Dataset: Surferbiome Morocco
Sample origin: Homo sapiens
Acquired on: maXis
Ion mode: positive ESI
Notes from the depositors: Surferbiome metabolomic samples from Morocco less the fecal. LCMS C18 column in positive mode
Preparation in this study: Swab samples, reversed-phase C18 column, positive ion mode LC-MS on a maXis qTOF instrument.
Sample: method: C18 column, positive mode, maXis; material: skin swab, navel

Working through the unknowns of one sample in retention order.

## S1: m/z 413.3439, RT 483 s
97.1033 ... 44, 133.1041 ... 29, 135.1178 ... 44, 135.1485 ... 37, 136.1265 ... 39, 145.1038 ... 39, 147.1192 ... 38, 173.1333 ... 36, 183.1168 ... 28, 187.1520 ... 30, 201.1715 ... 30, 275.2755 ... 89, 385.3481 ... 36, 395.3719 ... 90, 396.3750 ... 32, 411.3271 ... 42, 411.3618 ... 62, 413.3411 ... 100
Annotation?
Best ion formula, uncertain: C28H45O2+.

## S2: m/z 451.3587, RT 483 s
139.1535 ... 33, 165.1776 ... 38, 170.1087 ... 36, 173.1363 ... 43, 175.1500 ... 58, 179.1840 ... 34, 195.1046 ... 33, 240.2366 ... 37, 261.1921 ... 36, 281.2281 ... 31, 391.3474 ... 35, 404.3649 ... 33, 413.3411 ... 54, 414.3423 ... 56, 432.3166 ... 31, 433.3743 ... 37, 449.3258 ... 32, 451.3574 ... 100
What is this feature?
Best ion formula, uncertain: C31H47O2+. A better scan would help confirm this. Some main peaks are unassigned, so the spectrum may be mixed.

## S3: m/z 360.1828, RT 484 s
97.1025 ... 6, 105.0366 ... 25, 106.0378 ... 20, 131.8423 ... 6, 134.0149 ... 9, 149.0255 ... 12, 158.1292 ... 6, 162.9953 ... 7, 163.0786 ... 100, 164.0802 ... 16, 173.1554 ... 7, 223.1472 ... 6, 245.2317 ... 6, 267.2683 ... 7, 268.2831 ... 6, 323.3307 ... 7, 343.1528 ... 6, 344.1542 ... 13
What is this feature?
Best ion formula, uncertain: C20H26NO5+. Some main peaks are unassigned, so the spectrum may be mixed.

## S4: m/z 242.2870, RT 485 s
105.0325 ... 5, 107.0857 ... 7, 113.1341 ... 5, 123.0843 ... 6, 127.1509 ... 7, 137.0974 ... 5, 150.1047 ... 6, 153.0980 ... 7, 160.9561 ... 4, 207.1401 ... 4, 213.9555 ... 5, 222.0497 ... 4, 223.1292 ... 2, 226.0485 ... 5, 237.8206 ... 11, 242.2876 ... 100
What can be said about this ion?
Best ion formula, uncertain: C16H36N+. A better scan would help confirm this.

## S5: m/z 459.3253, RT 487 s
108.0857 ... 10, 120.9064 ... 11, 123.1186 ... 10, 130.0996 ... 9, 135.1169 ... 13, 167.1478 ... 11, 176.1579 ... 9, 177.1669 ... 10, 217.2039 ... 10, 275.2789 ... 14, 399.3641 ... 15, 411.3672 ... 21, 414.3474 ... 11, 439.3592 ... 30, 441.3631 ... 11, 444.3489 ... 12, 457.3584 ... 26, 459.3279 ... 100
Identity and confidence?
Low-mass fragments fit 123.1186 C9H15+. No confident formula. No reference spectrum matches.

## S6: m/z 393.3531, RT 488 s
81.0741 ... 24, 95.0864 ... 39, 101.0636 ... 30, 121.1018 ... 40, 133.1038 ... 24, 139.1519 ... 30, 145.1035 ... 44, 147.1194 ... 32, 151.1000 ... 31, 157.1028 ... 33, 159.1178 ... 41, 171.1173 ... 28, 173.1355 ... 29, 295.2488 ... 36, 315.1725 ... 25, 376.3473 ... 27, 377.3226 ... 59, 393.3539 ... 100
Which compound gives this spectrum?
Best ion formula, uncertain: C29H45+. The call may need more than this one scan.

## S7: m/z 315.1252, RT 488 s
90.0581 ... 6, 95.0877 ... 6 "C7H11+", 102.0913 ... 6, 105.0354 ... 18 "C7H5O+", 114.9363 ... 5, 132.1117 ... 6, 138.1468 ... 5, 145.1107 ... 6, 149.0622 ... 100 "C9H9O2+", 149.0916 ... 7, 150.0666 ... 18, 157.1209 ... 5, 173.1344 ... 5, 177.0138 ... 5, 179.1837 ... 6, 313.2241 ... 5, 313.2487 ... 5, 313.3336 ... 6
Best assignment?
Tentatively Diethylene glycol dibenzoate, O=C(OCCOCCOC(=O)c1ccccc1)c1ccccc1 (C18H18O5, [M+H]+). Confidence 0.54.
Structure candidates for C18H18O5 [M+H]+, most likely first: 0.54 Diethylene glycol dibenzoate, O=C(OCCOCCOC(=O)c1ccccc1)c1ccccc1 | 0.46 none of these

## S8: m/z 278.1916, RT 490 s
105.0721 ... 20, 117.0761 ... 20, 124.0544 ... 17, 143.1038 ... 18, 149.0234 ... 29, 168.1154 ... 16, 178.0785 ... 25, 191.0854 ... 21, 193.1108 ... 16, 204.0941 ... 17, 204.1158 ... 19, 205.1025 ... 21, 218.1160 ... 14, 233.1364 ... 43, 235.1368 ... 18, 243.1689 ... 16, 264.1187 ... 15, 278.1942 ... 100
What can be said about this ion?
Best ion formula, uncertain: C20H24N+.

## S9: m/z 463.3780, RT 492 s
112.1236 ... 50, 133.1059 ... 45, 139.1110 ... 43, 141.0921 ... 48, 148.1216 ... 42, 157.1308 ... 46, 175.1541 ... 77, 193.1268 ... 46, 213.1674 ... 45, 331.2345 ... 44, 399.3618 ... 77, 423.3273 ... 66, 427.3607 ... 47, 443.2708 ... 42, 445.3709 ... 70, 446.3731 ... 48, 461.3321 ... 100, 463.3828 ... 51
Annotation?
Best ion formula, uncertain: C29H51O4+. A better scan would help confirm this. Some main peaks are unassigned, so the spectrum may be mixed.

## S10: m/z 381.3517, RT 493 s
95.0876 ... 5 "C7H11+", 105.0706 ... 10 "C8H9+", 109.1056 ... 8, 119.0867 ... 7 "C9H11+", 131.0887 ... 5, 133.1041 ... 10, 143.0889 ... 5, 145.1039 ... 11 "C11H13+", 147.1213 ... 7, 157.1026 ... 6 "C12H13+", 159.1189 ... 23 "C12H15+", 161.1380 ... 9, 173.1344 ... 17 "C13H17+", 201.1657 ... 6 "C15H21+", 228.1889 ... 6, 233.2229 ... 6, 255.2093 ... 6, 381.3531 ... 100 "C28H45+ (precursor)"
Identity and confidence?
Best ion formula, uncertain: C28H45+. Confidence 0.82.

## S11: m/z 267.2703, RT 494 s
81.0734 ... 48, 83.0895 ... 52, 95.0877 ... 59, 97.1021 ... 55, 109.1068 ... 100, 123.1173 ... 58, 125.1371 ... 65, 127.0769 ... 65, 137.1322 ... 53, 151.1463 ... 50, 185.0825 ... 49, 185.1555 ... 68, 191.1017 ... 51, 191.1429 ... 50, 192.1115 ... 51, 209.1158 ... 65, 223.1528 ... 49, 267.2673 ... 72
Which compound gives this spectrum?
Low-mass fragments fit 97.1021 C7H13+, 95.0877 C7H11+. No confident formula. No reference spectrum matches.

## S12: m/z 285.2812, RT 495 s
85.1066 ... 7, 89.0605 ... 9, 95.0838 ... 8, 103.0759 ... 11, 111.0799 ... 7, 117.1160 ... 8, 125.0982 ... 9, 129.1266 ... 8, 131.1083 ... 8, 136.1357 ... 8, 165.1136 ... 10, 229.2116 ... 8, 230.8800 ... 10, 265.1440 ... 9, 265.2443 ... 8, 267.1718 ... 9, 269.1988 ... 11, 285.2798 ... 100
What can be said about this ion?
Best ion formula, uncertain: C18H37O2+.

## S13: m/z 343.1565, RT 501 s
105.0352 ... 47 "C7H5O+", 106.0360 ... 25, 111.1179 ... 15 "C8H15+", 149.1349 ... 10 "C11H17+", 163.0784 ... 100 "C10H11O2+", 163.1148 ... 13 "C11H15O+", 164.0842 ... 18, 173.1346 ... 10 "C13H17+", 177.1145 ... 13, 185.1343 ... 12 "C14H17+", 205.8465 ... 13, 209.1163 ... 11, 263.0026 ... 11, 325.2748 ... 12, 327.2028 ... 13, 341.2004 ... 12, 341.2659 ... 11, 341.3100 ... 10
Which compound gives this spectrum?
Likely Di(propylene glycol) dibenzoate, CC(COCC(C)OC(=O)c1ccccc1)OC(=O)c1ccccc1 or a close isomer (C20H22O5, [M+H]+). Class: Benzene and substituted derivatives. Confidence 0.74.
Structure candidates for C20H22O5 [M+H]+, most likely first: 0.43 Di(propylene glycol) dibenzoate, CC(COCC(C)OC(=O)c1ccccc1)OC(=O)c1ccccc1 | 0.09 3-(3-benzoyloxypropoxy)propyl benzoate, O=C(OCCCOCCCOC(=O)c1ccccc1)c1ccccc1 | 0.07 2-(2-benzoyloxypropoxy)propyl benzoate, CC(COC(=O)c1ccccc1)OCC(C)OC(=O)c1ccccc1 | 0.41 none of these

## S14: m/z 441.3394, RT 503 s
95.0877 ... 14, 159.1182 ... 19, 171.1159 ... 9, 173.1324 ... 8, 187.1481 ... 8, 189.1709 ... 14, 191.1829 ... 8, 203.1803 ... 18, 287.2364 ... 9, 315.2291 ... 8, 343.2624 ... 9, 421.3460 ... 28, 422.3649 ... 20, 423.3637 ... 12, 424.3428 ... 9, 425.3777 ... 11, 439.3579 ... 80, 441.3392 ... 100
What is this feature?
Best ion formula, uncertain: C27H46NaO3+. Another ion of the same compound would help confirm this.

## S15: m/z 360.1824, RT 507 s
80.0834 ... 7, 86.1055 ... 8, 98.1063 ... 7, 105.0350 ... 17 "C7H5O+", 106.0399 ... 7, 135.1197 ... 7 "C10H15+", 141.0548 ... 7 "C7H9O3+", 141.8539 ... 8, 149.0671 ... 7, 152.9116 ... 7, 162.9678 ... 7, 163.0780 ... 100 "C10H11O2+", 163.1110 ... 8, 164.0814 ... 12, 181.1105 ... 7, 323.1814 ... 6, 333.1231 ... 7, 341.2905 ... 6
Best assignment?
Best ion formula, uncertain: C20H26NO5+. Confidence 0.88.
